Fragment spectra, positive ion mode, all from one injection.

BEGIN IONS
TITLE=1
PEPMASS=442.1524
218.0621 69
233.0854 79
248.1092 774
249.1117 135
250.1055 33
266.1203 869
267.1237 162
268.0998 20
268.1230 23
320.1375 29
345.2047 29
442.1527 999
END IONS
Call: Mass differences fit C6H8O6 to 266.1203. Ranked ion formulas (unconfirmed): C20H28NO8S+ 0.18. Retention 198 s.

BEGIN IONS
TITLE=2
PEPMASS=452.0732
85.0260 24
85.0486 22
130.9435 27
132.0560 27
141.0190 35
155.0506 23 C8H11OS+
159.0200 31
161.0309 26 C6H6N2NaO2+
165.0745 25 C6H13O5+
198.0935 22 C10H16NOS+
225.1644 30
227.0821 32
229.1097 31
243.0774 39
245.1873 24
251.1262 31 C14H19O4+
256.0536 37
274.1874 22
276.0409 288
277.0415 102
278.2550 24
305.1651 27
317.1165 27
345.1129 28
357.2437 27
364.6693 30
390.1097 29
391.3942 30
393.1385 23
393.2910 30
406.1883 23
407.2438 32
426.0607 37
447.2552 27
449.2171 89
452.0720 999 precursor
END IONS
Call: Tentatively Cc1cc(N(C2OC(C(=O)O)C(O)C(O)C2O)S(=O)(=O)c2ccc(N)cc2)no1 (C16H19N3O9S, [M+Na]+). Another ion of the same compound would help confirm this. (p = 0.67). Retention 158 s.

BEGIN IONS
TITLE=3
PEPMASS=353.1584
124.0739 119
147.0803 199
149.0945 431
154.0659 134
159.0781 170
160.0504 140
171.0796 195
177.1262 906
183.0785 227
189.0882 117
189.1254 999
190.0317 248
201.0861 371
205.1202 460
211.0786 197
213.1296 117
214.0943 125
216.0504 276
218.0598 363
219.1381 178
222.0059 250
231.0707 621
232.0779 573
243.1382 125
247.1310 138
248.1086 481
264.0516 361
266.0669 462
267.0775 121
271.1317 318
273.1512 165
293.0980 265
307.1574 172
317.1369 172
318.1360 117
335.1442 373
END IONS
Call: Mass differences fit H2O to 335.1442, 2 H2O to 317.1369, C6H8O6 to 177.1262. Retention 210 s.

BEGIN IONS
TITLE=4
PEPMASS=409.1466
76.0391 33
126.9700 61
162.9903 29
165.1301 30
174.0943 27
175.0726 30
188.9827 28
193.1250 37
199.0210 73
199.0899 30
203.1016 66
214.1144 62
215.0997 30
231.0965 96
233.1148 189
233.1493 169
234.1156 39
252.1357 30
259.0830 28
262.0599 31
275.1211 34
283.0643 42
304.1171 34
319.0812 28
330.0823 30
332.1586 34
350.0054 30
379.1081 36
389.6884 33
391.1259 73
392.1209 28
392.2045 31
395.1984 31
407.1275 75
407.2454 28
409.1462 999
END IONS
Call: Mass differences fit NH3 to 392.1209, C6H8O6 to 233.1148. Small ions: 76.0391 C2H6NO2+. Retention 196 s.

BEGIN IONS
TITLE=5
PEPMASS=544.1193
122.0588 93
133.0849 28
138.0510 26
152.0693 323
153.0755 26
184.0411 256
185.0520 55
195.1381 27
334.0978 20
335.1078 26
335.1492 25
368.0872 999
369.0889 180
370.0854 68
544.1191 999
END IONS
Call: [M+H]+ of C22H23F2N3O9S; a weak lead is COc1ccnc(CSc2nc3cc(OC(F)F)ccc3n2C2OC(C(=O)O)C(O)C(O)C2O)c1OC or something close to it. A better scan would help confirm this. (p = 0.51). Retention 185 s.
Chance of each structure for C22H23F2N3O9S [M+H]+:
- COc1ccnc(CSc2nc3cc(OC(F)F)ccc3n2C2OC(C(=O)O)C(O)C(O)C2O)c1OC, p=0.25
- COc1ccnc(CSc2nc3ccc(OC(F)F)cc3n2C2OC(C(=O)O)C(O)C(O)C2O)c1OC (in silico), p=0.04
- none of these, p=0.71

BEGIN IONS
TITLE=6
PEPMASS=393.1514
96.0840 28
100.9802 28
110.9755 47
115.0380 50 C5H7O3+
117.0003 26
123.0422 45
123.0867 29
126.9645 22
141.0143 39 C4H6NaO4+
153.0887 61
157.0113 24
163.0506 28
170.9932 23
181.0097 121 C6H6NaO5+
193.1259 33
194.1268 45
199.0194 941 C6H8NaO6+ (C12H18O2 lost)
200.0237 47
201.0926 23
206.0687 39
217.1189 49 C12H18NaO2+ (C6H8O6 lost)
245.0676 23
261.2397 28
267.0929 39
276.0622 28
284.0674 36
286.0758 33
287.1065 31
291.0900 26
294.0815 42
300.1747 31
317.0443 25
340.1169 31
348.1695 28
391.1943 50
393.1501 999 precursor
END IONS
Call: Ion formula probably C18H26NaO8+. A better scan would help confirm this. (p = 0.88). Retention 185 s.

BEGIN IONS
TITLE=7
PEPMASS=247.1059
91.0526 50 C7H7+ (C6H8N2O3 lost)
109.9661 50
110.9746 57
115.0507 73 C4H7N2O2+ (C9H8O lost)
117.0547 47 C5H9O3+ (C8H6N2 lost)
117.0642 55 C4H9N2O2+ (C9H6O lost)
118.0378 68
118.0641 72 C8H8N+ (C5H7NO3 lost)
124.0840 50
130.0642 202 C9H8N+ indolylmethyl (quinolinium)
136.9905 45
142.0605 90
144.0850 106
146.0569 231
151.0743 192 C9H11O2+ (C4H4N2O lost)
153.0844 45
158.0578 61 C10H8NO+ (C3H7NO2 lost)
159.0904 714 C10H11N2+ tryptophan immonium
166.0296 55
170.0572 104 C11H8NO+ (C2H7NO2 lost)
174.8861 45
187.0867 258 C11H11N2O+ (C2H4O2 lost)
188.0667 999
189.0706 84
193.1193 52
201.1009 480 C12H13N2O+ (CH2O2 lost)
202.1009 127
205.0930 408
206.0995 59
214.1096 48
223.0708 95
224.1189 72
228.1180 47
229.0974 106 C13H13N2O2+ (H2O lost)
235.0816 50
247.1065 195 precursor
END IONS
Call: [M+H]+ of C13H14N2O3, probably N-Acetyltryptophan, CC(=O)NC(Cc1c[nH]c2ccccc12)C(=O)O. Class: Carboxylic acids and derivatives. (p = 0.84). Retention 183 s.
Chance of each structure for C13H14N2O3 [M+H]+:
- N-Acetyltryptophan, CC(=O)NC(Cc1c[nH]c2ccccc12)C(=O)O, p=0.84
- none of these, p=0.16

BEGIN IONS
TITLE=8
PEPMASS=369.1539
85.0276 58 C4H5O2+
103.0368 24
113.0219 57 C5H5O3+
123.0426 86 C7H7O2+
131.0325 51 C5H7O4+
137.0589 34
141.0170 286 C6H5O4+
147.0798 21
151.0746 206 C9H11O2+
159.0276 115 C6H7O5+
165.0900 142 C10H13O2+
175.0745 44 C11H11O2+ (C7H14O6 lost)
191.1053 21
193.1210 999 C12H17O2+ (C6H8O6 lost)
194.1236 97
369.1539 436 precursor
END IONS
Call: Ion formula probably C18H25O8+. Class: Organooxygen compounds. (p = 0.85). Retention 195 s.

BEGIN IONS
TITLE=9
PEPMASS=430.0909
92.0481 42 C6H6N+
99.0532 152 C4H7N2O+
108.0445 38
111.0551 57 C5H7N2O+
140.0156 39
147.0787 23
151.0459 22
156.0095 406 C6H6NO2S+
157.0111 34
160.0844 36
174.0213 33
188.0785 34
190.0968 21
229.0790 49
254.0576 999 C10H12N3O3S+ (C6H8O6 lost)
255.0606 108
256.0574 45
257.0759 62
296.0711 25
412.0829 24
END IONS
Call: [M+H]+ of C16H19N3O9S, probably Cc1cc(N(C2OC(C(=O)O)C(O)C(O)C2O)S(=O)(=O)c2ccc(N)cc2)no1. (p = 0.71). Retention 158 s.
Chance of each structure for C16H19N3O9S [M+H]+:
- Cc1cc(N(C2OC(C(=O)O)C(O)C(O)C2O)S(=O)(=O)c2ccc(N)cc2)no1, p=0.71
- Cc1cc(N(C(=O)C2OC(O)C(O)C(O)C2O)S(=O)(=O)c2ccc(N)cc2)no1, p=0.04
- none of these, p=0.25

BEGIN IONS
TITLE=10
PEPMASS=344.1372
98.0837 218
100.0986 158
122.0243 136 C3H5FNO3+
122.0594 597
123.0615 131
124.0722 80
125.0057 160
130.0560 238
131.0617 929 C5H8FN2O+
132.0662 158
133.0759 97
135.0706 141
136.0422 82
144.0740 209 C5H10N3O2+
150.0536 744
150.0952 87
159.0784 681 C11H11O+ (C7H8FN3O2 lost)
160.0535 80 C10H7FN+ (C8H12N2O3 lost)
163.0375 85 C9H7O3+ (C9H12FN3 lost)
167.0809 941
168.0855 218
176.0230 82
176.0461 405 C5H7FN3O3+ (C13H12 lost)
177.0179 143
177.0938 95
178.1153 80
191.1188 104
205.0880 330
224.0918 240
270.0932 393
284.1311 95
298.1406 126
301.1373 529
302.1281 95 C16H17FN3O2+ (C2H2O lost)
339.1835 85
344.1413 999 precursor
END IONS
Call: Ion formula probably C18H19FN3O3+. Another ion of the same compound would help confirm this. (p = 0.81). Retention 165 s.

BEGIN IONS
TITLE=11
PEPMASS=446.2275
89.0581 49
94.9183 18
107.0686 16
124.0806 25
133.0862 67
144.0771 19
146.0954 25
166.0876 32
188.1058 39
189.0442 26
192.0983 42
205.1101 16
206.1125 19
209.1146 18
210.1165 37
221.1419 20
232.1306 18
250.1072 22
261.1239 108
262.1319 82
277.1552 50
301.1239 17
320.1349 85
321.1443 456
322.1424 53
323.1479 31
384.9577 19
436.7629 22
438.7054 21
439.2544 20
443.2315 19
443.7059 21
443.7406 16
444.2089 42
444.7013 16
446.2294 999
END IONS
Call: Small ions: 146.0954 C10H12N+, 89.0581 C4H9O2+. Retention 205 s.

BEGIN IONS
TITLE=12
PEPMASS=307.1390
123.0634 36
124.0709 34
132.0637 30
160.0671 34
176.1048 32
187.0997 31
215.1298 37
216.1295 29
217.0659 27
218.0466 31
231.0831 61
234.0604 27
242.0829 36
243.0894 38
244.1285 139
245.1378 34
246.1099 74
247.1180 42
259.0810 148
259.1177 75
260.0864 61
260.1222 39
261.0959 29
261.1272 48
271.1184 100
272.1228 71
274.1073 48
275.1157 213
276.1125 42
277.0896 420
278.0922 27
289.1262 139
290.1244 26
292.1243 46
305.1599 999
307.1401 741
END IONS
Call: Mass differences fit H2O to 289.1262, 2 H2O to 271.1184. Retention 160 s.

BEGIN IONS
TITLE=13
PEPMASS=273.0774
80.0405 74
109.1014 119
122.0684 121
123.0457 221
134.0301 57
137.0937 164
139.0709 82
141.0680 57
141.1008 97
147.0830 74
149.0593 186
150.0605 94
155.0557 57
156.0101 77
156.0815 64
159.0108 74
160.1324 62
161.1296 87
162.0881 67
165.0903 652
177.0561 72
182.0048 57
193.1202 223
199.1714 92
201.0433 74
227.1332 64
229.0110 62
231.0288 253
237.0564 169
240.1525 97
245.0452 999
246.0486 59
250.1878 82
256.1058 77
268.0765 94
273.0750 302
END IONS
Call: Mass differences fit C2H4 to 245.0452, 2 H2O to 237.0564, C3H6 to 231.0288, SO3 to 193.1202. Small ions: 109.1014 C8H13+. Ranked ion formulas (unconfirmed): C12H17O5S+ 0.17. Retention 170 s.

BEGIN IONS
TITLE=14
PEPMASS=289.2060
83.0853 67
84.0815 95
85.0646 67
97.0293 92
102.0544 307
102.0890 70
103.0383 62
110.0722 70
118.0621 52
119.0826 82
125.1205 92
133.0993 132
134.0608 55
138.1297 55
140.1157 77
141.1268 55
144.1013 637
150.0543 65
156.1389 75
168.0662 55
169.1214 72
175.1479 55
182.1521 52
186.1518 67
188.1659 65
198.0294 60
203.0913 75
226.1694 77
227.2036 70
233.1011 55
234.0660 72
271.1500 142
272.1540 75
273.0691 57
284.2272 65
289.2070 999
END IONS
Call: Small ions: 84.0815 C5H10N+, 83.0853 C6H11+. Retention 172 s.

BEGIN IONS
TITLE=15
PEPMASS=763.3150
181.0084 25
195.1362 25
199.0197 238 C6H8NaO6+
390.1432 74
393.1512 999
394.1540 208
395.1575 30
END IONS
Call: Ion C36H52NaO16+, likely [2M+Na]+ of C18H26O8; structure open. Another ion of the same compound would help confirm this. (p = 0.87). Retention 202 s.

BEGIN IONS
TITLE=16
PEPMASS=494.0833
113.0238 63 C5H5O3+
121.0632 24 C8H9O+
122.0260 32 C3H8NO2S+
131.0318 35
137.0613 27 C5H13O2S+
140.9992 79 C6H5O2S+
162.0629 25 C6H9N3NaO+
165.0331 25
166.0381 31
183.0480 303 C5H11O7+
184.0480 259
185.0430 143 C8H9O5+
193.1255 37
194.1278 58 C10H16N3O+
208.0267 38 C6H10NO5S+
225.0937 296
226.0976 235
227.0907 212
228.0967 41
237.9801 24
296.0665 76
297.0711 59
298.0675 76
314.1389 147
315.1441 232
316.1054 34
316.1406 165
317.1501 23
318.0508 525
319.0504 72
320.0460 39
352.0235 27
437.2344 65
491.1791 169
492.1769 136
494.0835 999 precursor
END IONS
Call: Ion C18H21N3NaO10S+, likely [M+Na]+ of C18H21N3O10S; structure open. Another ion of the same compound would help confirm this. (p = 0.87). Retention 176 s.

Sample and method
Sample origin: Homo sapiens
Acquired on: maXis
Study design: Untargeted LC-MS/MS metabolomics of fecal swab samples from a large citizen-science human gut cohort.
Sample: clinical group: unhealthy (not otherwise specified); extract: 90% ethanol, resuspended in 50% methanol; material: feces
Title: AmericanGut3K dataset
